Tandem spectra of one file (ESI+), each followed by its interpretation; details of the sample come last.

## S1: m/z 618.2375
1. {148.0037, 999}
2. {395.2552, 453}
3. {520.2708, 410} [C26H43NNaO6S+ (H2O4S lost)]
4. {484.2488, 349} [C25H40O7S+•]
5. {502.2586, 312} [C25H42O8S+•]
6. {538.2780, 139}
7. {503.2625, 120}
8. {485.2508, 114}
9. {521.2727, 105}
10. {396.2577, 99}
11. {377.2431, 39}
[M+Na]+ of C26H45NO10S2; a weak lead is 3-Sulfocholyltaurine, CC(CCC(=O)NCCS(=O)(=O)O)C1CCC2C3C(O)CC4CC(OS(=O)(=O)O)CCC4(C)C3CC(O)C12C or something close to it. It comes off at 1.8 min.
Possible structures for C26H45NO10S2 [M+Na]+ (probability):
0.07 3-Sulfocholyltaurine, CC(CCC(=O)NCCS(=O)(=O)O)C1CCC2C3C(O)CC4CC(OS(=O)(=O)O)CCC4(C)C3CC(O)C12C
0.07 CC(CCC(=O)NCCS(=O)(=O)O)C1CCC2C3C(OS(=O)(=O)O)CC4CC(O)CCC4(C)C3CC(O)C12C
0.07 CC(CCC(=O)NCCS(=O)(=O)O)C1CCC2C3C(OS(=O)(=O)O)C(O)C4CC(O)CCC4(C)C3CCC12C
0.79 none of these

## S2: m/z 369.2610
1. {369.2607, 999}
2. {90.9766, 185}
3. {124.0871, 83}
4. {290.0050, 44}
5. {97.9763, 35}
Composition C19H38NaO5+; not identified further. This ion alone may not settle the call. It comes off at 1.8 min.

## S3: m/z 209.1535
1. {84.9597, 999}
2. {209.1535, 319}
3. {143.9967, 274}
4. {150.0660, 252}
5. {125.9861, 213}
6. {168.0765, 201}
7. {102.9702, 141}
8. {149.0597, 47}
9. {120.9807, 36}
Composition C13H21O2+; not identified further. This scan alone may not settle the call. Much of the strong signal is not assigned to this ion. It comes off at 1.9 min.

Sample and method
Acquired on: Q Exactive
Method: C18 UHPLC, Q Exactive, positive mode
Run type: blank
Data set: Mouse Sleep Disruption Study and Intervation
